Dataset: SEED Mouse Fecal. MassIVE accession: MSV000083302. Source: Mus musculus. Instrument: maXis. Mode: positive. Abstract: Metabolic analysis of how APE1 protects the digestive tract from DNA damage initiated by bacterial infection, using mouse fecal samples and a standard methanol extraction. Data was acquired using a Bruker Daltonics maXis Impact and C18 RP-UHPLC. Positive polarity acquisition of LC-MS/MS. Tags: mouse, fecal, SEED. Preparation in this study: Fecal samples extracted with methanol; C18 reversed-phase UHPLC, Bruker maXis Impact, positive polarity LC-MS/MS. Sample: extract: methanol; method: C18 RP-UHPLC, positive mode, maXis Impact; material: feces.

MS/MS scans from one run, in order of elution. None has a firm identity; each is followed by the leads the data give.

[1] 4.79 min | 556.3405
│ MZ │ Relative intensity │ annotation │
│ 126.0243 │ 321 │ C2H8NO3S+ │
│ 161.1352 │ 287 │ C9H21S+ │
│ 253.1999 │ 480 │ C16H29S+ │
│ 269.1952 │ 542 │ C16H29OS+ │
│ 349.2956 │ 371 │  │
│ 367.3062 │ 548 │ C23H43OS+ │
│ 377.2906 │ 957 │  │
│ 378.2938 │ 341 │  │
│ 395.3013 │ 912 │  │
│ 396.3052 │ 290 │  │
│ 457.3372 │ 283 │  │
│ 502.3071 │ 999 │  │
│ 503.3090 │ 359 │  │
│ 520.3175 │ 570 │ C29H46NO5S+ loss of 2 H2O │
Assignment: Ion formula C29H50NO7S+; adduct and structure open.

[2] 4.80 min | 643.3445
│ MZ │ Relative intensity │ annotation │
│ 180.1057 │ 999 │  │
│ 181.1085 │ 99 │  │
│ 206.0856 │ 76 │  │
│ 208.1012 │ 117 │  │
│ 280.1233 │ 127 │  │
│ 303.1761 │ 400 │ C22H23O+ │
│ 304.1785 │ 75 │  │
│ 308.1188 │ 606 │ C21H14N3+ │
│ 309.1216 │ 103 │  │
│ 393.1719 │ 111 │  │
│ 398.2149 │ 288 │  │
│ 399.2183 │ 68 │  │
│ 400.2299 │ 103 │  │
│ 516.2424 │ 110 │  │
Assignment: Ion formula probably C33H47N4O9+. This scan alone may not settle the call.

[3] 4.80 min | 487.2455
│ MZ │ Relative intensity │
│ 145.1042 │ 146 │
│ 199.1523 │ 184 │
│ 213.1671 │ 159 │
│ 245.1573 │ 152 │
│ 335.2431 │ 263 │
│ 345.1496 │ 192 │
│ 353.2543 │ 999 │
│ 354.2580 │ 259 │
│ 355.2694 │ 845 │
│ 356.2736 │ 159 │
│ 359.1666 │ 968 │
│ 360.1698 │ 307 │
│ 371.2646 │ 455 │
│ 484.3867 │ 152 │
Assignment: Ion formula probably C26H40KO6+. Another ion of the same compound would help confirm this.

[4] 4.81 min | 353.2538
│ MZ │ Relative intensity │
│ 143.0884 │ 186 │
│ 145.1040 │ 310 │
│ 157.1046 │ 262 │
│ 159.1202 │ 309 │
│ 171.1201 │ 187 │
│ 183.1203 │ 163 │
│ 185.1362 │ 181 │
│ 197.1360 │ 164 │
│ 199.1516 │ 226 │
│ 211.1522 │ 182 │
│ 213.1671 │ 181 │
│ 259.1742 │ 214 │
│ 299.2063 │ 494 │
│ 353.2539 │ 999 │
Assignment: Formula candidates: C21H37O2S+ (score 0.78, explains 100%). Top candidate: [M+H]+ of C21H36O2S. Assuming C21H37O2S+: assigned ions: 299.2063 C17H31O2S+, 259.1742 C14H27O2S+, 213.1671 C13H25S+, 211.1522 C13H23S+, 199.1516 C12H23S+, 197.1360 C12H21S+, 185.1362 C11H21S+, 183.1203 C11H19S+, 171.1201 C10H19S+, 159.1202 C9H19S+, 157.1046 C9H17S+, 145.1040 C8H17S+, 143.0884 C8H15S+.

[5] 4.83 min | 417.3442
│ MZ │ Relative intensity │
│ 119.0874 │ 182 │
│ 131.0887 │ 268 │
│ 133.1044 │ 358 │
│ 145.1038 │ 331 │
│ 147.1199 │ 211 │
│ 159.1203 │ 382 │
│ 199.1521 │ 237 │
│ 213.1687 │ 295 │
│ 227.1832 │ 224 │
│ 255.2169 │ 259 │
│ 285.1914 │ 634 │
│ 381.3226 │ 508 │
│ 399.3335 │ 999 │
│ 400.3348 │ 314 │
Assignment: Losses from the precursor: H2O to 399.3335, 2 H2O to 381.3226. Formula candidates: C24H49O3S+ (score 0.11, explains 85%).

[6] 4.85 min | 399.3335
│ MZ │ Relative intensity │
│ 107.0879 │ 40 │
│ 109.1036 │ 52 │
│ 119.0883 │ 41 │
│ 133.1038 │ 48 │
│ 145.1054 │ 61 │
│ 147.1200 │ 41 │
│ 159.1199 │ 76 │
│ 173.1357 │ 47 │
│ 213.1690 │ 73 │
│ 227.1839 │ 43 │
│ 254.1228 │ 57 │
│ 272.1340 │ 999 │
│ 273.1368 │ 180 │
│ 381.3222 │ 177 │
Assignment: Losses from the precursor: H2O to 381.3222. Small ions: 109.1036 C8H13+.

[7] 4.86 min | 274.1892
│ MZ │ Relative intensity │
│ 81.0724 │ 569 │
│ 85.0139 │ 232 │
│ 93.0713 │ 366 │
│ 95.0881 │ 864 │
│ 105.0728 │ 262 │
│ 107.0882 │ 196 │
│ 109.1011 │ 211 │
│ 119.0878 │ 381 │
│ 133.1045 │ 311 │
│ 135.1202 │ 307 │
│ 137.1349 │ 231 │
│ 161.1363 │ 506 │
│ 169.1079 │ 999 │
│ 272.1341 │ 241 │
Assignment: Small ions: 137.1349 C10H17+, 93.0713 C7H9+.

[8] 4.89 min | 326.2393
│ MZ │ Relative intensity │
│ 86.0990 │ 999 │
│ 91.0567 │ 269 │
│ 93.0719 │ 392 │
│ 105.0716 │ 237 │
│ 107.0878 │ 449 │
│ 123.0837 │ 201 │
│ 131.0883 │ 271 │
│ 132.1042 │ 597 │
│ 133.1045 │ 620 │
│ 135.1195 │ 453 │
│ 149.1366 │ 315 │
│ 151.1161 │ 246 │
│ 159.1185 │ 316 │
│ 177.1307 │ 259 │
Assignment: Small ions: 107.0878 C8H11+, 93.0719 C7H9+.

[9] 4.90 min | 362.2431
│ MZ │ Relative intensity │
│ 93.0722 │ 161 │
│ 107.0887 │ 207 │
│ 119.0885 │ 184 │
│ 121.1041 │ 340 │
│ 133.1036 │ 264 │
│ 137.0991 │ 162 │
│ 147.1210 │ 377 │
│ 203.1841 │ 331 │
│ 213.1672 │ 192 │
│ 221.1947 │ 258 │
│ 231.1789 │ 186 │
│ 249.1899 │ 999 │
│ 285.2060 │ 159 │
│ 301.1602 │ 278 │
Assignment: Small ions: 93.0722 C7H9+.

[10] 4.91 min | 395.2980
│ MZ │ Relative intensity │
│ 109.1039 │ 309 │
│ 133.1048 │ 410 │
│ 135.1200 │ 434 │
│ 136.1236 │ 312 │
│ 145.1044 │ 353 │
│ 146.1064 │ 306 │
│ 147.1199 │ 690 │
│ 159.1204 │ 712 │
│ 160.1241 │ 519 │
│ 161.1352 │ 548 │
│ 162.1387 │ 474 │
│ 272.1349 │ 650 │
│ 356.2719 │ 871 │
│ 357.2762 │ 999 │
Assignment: No confident match or formula.

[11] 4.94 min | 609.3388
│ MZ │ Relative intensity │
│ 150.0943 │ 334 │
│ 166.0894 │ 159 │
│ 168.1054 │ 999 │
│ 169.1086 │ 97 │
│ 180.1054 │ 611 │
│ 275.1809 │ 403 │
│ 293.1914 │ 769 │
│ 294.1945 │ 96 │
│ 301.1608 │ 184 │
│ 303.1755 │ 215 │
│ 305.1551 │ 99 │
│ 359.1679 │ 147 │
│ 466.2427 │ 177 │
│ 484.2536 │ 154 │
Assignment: Ion formula probably C33H45N4O7+. This scan alone may not settle the call.

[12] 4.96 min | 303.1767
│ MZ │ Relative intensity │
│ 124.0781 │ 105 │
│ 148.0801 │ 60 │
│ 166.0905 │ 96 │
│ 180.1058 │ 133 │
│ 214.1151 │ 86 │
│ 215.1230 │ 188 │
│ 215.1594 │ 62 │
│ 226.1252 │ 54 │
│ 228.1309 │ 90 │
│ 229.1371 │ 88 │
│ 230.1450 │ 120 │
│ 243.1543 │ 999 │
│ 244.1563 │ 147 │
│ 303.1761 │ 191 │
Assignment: Losses from the precursor: C2H4O2 to 243.1543. Small ions: 124.0781 C7H10NO+. Formula candidates: C14H27N2O3S+ (score 0.15, explains 90%).

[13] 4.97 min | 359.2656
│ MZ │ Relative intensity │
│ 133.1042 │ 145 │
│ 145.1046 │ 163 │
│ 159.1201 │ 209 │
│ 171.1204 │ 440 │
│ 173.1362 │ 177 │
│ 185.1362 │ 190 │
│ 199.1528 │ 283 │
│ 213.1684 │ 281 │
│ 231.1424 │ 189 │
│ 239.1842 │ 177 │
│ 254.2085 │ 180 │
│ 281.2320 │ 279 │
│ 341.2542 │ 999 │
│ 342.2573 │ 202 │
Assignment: Losses from the precursor: H2O to 341.2542. Formula candidates: C20H39O3S+ (score 0.23, explains 100%).

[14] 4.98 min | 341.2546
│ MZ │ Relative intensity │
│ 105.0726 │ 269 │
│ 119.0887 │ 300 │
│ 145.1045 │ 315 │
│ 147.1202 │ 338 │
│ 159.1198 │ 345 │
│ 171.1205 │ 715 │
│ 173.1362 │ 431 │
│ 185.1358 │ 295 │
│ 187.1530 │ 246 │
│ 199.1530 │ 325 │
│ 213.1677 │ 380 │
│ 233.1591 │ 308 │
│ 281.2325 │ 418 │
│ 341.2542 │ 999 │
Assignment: Losses from the precursor: C2H4O2 to 281.2325.

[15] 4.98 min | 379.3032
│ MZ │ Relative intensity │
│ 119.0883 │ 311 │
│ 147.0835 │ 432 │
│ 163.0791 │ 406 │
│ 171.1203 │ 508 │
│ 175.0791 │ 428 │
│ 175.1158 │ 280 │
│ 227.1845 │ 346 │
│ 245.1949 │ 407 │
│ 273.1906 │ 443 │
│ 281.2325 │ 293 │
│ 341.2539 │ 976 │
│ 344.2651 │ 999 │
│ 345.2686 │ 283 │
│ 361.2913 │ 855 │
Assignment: Losses from the precursor: H2O to 361.2913, H2O + NH3 to 344.2651.
